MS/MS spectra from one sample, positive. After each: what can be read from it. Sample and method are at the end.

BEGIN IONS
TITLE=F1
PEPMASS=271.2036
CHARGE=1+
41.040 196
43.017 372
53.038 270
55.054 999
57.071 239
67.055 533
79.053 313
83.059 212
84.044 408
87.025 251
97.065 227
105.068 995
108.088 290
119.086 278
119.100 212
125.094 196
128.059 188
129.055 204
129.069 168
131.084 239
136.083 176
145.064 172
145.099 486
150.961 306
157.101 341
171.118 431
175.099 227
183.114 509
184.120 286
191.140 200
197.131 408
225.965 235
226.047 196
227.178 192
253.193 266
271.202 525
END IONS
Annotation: Low-mass fragments fit 157.101 C12H13+, 131.084 C10H11+, 129.069 C10H9+, 55.054 C4H7+, 53.038 C4H5+, 43.017 C2H3O+. RT = 9.3 min CE 20.

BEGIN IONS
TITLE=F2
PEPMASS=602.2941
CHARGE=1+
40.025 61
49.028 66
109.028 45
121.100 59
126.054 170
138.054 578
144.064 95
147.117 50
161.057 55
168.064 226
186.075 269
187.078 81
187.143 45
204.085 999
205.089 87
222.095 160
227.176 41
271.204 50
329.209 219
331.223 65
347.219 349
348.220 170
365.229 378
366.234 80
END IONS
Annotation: Low-mass fragments fit 168.064 C8H10NO3+, 138.054 C7H8NO2+, 126.054 C6H8NO2+, 121.100 C9H13+. RT = 9.3 min CE 20.

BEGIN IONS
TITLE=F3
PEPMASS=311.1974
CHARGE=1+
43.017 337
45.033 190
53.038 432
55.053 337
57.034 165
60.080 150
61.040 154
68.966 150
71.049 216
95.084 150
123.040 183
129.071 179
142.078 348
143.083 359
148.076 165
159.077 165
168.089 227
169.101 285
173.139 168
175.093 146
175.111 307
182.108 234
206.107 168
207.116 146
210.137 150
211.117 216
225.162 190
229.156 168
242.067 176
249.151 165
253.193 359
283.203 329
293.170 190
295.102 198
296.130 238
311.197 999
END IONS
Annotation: Ion formula probably C21H27O2+. RT = 9.3 min CE 20.

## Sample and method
Sample origin: Homo sapiens
Acquired on: Bruker TIMS tof MS
Preparation in this study: Urine centrifuged, passed through 10 kDa FASP membrane (filtrate and residue collected) or left untreated, water-diluted; reversed-phase C18 LC, Bruker timsTOF/QTOF, positive mode, auto-MS/MS.
Material: urine
Extract: FASP residue (concentrate)
Run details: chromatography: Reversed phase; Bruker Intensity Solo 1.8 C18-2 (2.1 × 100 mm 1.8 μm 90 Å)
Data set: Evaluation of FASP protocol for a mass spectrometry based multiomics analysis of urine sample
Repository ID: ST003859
